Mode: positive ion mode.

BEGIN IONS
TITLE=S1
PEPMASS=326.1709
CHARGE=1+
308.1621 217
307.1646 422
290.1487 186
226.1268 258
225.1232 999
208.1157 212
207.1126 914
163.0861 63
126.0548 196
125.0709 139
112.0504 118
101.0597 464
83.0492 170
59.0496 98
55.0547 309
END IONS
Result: Best ion formula, uncertain: C15H24N3O5+. A better scan would help confirm this. Retention 2.4 min.
Chance of each structure for C15H23N3O5 [M+H]+: 0.10 O=C(O)CCCCCCCC(=O)NC(Cc1cnc[nH]1)C(=O)O (in silico); 0.90 none of these
Peak formulas, by exact mass: m/z 55.0547 C4H7+; m/z 59.0496 C3H7O+; m/z 83.0492 C5H7O+; m/z 101.0597 C5H9O2+; m/z 112.0504 C4H6N3O+; m/z 125.0709 C6H9N2O+; m/z 126.0548 C6H8NO2+; m/z 163.0861 C9H11N2O+ (loss of C6H13NO4); m/z 207.1126 C11H15N2O2+ (loss of C4H9NO3); m/z 225.1232 C11H17N2O3+ (loss of C4H7NO2); m/z 290.1487 C15H20N3O3+ (loss of 2 H2O)

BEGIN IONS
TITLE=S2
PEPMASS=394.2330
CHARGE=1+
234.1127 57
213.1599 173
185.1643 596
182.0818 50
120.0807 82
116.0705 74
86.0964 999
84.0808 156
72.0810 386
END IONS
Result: Tentatively Leu-Val-Tyr, CC(C)CC(N)C(=O)NC(C(=O)NC(Cc1ccc(O)cc1)C(=O)O)C(C)C or a related isomer (C20H31N3O5, [M+H]+). Likely class: Polypeptides. Retention 2.4 min.
Chance of each structure for C20H31N3O5 [M+H]+: 0.41 Leu-Val-Tyr, CC(C)CC(N)C(=O)NC(C(=O)NC(Cc1ccc(O)cc1)C(=O)O)C(C)C; 0.12 Ile-Val-Tyr, CCC(C)C(N)C(=O)NC(C(=O)NC(Cc1ccc(O)cc1)C(=O)O)C(C)C; 0.47 none of these
Peak formulas, by exact mass: m/z 72.0810 C4H10N+; m/z 84.0808 C5H10N+; m/z 86.0964 C5H12N+; m/z 116.0705 C5H10NO2+; m/z 120.0807 C8H10N+; m/z 182.0818 C9H12NO3+; m/z 185.1643 C10H21N2O+; m/z 213.1599 C11H21N2O2+ (loss of C9H11NO3); m/z 234.1127 C13H16NO3+ (loss of C7H16N2O2)

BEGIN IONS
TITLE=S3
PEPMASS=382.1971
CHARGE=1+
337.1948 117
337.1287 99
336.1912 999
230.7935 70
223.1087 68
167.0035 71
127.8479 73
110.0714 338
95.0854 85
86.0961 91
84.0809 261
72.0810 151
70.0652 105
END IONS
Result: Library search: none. Candidate ion formulas, none certain: C18H28N3O6+ 0.71. If right, neutral C18H27N3O6, [M+H]+. Under C18H28N3O6+: fragment formulas: 336.1912 C17H26N3O4+, 110.0714 C5H8N3+, 95.0854 C7H11+, 86.0961 C5H12N+, 84.0809 C5H10N+, 72.0810 C4H10N+, 70.0652 C4H8N+. Precursor loses CH2O2 to 336.1912. Retention 2.4 min.

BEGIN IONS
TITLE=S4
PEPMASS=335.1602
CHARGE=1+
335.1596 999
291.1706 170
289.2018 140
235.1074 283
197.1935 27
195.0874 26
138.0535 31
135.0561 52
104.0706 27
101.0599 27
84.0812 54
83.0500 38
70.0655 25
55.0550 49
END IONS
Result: Best ion formula, uncertain: C17H23N2O5+. A better scan would help confirm this. Retention 2.4 min.
Peak formulas, by exact mass: m/z 55.0550 C4H7+; m/z 70.0655 C4H8N+; m/z 83.0500 C5H7O+; m/z 84.0812 C5H10N+; m/z 101.0599 C5H9O2+; m/z 104.0706 C4H10NO2+; m/z 135.0561 C7H7N2O+; m/z 235.1074 C12H15N2O3+ (loss of C5H8O2); m/z 291.1706 C16H23N2O3+ (loss of CO2); m/z 335.1596 C17H23N2O5+ (precursor)

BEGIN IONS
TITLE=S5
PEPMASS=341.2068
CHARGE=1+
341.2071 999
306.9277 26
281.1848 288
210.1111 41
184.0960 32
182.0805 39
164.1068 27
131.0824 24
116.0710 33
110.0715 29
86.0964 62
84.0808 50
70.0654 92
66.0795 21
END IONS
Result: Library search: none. Candidate ion formulas, none certain: C17H29N2O5+ 0.72. If right, neutral C17H28N2O5, [M+H]+. Under C17H29N2O5+: assigned ions: 281.1848 C15H25N2O3+, 184.0960 C9H14NO3+, 182.0805 C9H12NO3+, 164.1068 C10H14NO+, 131.0824 C5H11N2O2+, 116.0710 C5H10NO2+, 86.0964 C5H12N+, 84.0808 C5H10N+, 70.0654 C4H8N+. Retention 2.4 min.

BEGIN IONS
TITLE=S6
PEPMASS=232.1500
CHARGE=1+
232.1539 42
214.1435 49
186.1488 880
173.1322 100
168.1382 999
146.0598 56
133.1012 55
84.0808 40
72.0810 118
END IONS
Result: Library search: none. No formula scored well. Small ions: 72.0810 C4H10N+. Retention 2.3 min.

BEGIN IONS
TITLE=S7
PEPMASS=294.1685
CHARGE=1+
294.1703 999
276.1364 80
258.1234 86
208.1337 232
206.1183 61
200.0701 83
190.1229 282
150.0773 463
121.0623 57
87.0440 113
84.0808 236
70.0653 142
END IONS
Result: Best ion formula, uncertain: C16H24NO4+. A better scan would help confirm this. Retention 2.4 min.
Peak formulas, by exact mass: m/z 70.0653 C4H8N+; m/z 84.0808 C5H10N+; m/z 87.0440 C4H7O2+; m/z 190.1229 C12H16NO+ (loss of C4H8O3); m/z 206.1183 C12H16NO2+ (loss of C4H8O2); m/z 208.1337 C12H18NO2+ (loss of C4H6O2); m/z 276.1364 C16H20O4+•; m/z 294.1703 C16H24NO4+ (precursor)

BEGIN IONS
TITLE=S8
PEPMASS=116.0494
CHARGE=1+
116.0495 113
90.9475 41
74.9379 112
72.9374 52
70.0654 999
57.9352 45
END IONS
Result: Best ion formula, uncertain: C8H6N+. May be an in-source fragment. Some main peaks are unassigned, so the spectrum may be mixed. Retention 2.4 min.

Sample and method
Species: Mus musculus
Instrument: Q Exactive
Treatment: BBS (control)
Strain: C57BL/6N
Sleep: sleep deprivation
Material: stool
Extract: methanol-water (1:1)
Latitude and longitude as deposited: 42.06 N, 87.67 W
Method: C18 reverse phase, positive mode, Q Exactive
Time: necropsy
Dataset: ONR Primary - Stool
